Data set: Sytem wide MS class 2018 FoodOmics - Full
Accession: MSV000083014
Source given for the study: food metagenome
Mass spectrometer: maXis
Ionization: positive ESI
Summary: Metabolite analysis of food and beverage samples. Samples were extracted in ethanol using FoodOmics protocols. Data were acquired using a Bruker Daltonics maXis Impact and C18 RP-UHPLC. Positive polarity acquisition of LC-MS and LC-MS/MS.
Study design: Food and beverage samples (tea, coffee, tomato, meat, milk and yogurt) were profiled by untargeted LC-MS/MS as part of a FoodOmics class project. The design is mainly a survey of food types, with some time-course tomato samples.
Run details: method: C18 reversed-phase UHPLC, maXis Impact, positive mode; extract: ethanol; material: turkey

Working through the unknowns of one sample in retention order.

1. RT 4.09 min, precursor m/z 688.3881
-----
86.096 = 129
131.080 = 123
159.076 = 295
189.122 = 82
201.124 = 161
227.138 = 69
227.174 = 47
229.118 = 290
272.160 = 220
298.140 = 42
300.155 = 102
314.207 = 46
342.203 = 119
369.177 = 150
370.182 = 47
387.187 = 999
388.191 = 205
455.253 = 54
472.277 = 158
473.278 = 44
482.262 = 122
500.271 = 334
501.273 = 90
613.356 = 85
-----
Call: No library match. No confident formula. Low-mass fragments fit 131.080 C5H11N2O2+, 86.096 C5H12N+.

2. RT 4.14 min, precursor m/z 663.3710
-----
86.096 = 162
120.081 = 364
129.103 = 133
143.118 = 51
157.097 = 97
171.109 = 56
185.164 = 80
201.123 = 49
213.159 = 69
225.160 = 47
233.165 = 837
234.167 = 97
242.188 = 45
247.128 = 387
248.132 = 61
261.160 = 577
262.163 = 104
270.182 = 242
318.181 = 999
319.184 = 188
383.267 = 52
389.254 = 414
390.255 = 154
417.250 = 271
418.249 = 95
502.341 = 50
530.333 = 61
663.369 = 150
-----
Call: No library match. No confident formula. Low-mass fragments fit 120.081 C8H10N+, 86.096 C5H12N+.

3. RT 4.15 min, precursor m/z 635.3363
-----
86.097 = 53 C5H12N+
102.052 = 29
114.053 = 31 C3H9NNaO2+
129.103 = 37
172.077 = 30
187.145 = 61
189.104 = 145
197.126 = 27
215.138 = 34
217.099 = 99
233.058 = 45
243.134 = 162
244.139 = 34
245.183 = 47
261.143 = 72
346.143 = 105
347.140 = 25
477.237 = 57
485.179 = 25
532.311 = 81
533.311 = 33
578.310 = 34 C26H45N5NaO8+ (C2H3NO lost)
579.318 = 26
591.312 = 62
607.277 = 26
632.230 = 26
633.357 = 30
635.337 = 999 C28H48N6NaO9+ precursor
-----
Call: Best ion formula, uncertain: C28H48N6NaO9+. Another ion of the same compound would help confirm this. (p = 0.72)
